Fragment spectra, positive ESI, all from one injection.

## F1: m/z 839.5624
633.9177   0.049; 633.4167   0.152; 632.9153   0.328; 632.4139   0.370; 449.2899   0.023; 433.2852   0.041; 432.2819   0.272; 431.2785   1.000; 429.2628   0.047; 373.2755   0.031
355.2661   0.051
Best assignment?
The ion is C48H80NaO10+. A better scan would help confirm this. Eluted at 5.2 min.
Peak assignments: 355.2661 C24H35O2+

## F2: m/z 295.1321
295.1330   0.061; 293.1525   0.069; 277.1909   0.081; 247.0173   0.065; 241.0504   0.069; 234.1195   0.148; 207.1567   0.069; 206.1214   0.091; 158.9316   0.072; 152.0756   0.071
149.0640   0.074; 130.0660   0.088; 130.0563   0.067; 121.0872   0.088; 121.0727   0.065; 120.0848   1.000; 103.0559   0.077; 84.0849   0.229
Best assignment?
Ion formula probably C14H19N2O5+. Some main peaks are unassigned, so the spectrum may be mixed. Eluted at 1.1 min.

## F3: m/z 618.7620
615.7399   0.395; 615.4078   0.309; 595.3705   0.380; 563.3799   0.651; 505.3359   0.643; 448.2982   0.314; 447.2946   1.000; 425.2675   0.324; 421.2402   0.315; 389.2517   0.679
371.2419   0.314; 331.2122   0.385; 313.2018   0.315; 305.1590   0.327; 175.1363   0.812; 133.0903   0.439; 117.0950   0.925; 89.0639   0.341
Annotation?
Not annotated. Eluted at 9.2 min.

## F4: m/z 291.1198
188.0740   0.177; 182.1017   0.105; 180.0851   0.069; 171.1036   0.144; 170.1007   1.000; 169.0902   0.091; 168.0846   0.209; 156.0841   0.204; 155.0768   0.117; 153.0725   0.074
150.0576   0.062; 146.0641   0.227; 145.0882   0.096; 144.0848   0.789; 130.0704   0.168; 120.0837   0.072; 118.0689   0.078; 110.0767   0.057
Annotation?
Likely formula C15H18N2O2S ([M+H]+, ion C15H19N2O2S+). Eluted at 3.5 min.
Peak assignments: 118.0689 C5H12NS+ | 144.0848 C7H14NS+ | 146.0641 C6H12NOS+ | 156.0841 C8H14NS+ | 168.0846 C9H14NS+ | 170.1007 C9H16NS+ | 180.0851 C10H14NS+ | 182.1017 C10H16NS+ | 188.0740 C8H14NO2S+
Chance of each structure for C15H18N2O2S [M+H]+: CSCCC1NC(C(=O)O)Cc2c1[nH]c1ccccc21 (in silico), p=18% | none of these, p=82%

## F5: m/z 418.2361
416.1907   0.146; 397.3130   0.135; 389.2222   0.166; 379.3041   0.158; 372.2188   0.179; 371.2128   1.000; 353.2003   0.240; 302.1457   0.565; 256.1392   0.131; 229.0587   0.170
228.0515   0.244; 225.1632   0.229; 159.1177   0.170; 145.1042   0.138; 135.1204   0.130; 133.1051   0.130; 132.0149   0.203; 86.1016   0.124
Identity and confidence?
No annotation. Eluted at 4.9 min.

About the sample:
Organism: Mus musculus
Acquired on: impact
Sample: time: day 24 post-infection; treatment: Trypanosoma cruzi infection (CL+Luc); extract: 50% methanol; method: LC-MS C18 positive ESI, maXis Impact; material: feces; infection phase: post; health: Chagas disease (infected); latitude and longitude as deposited: 32.84 N, 117.26 W
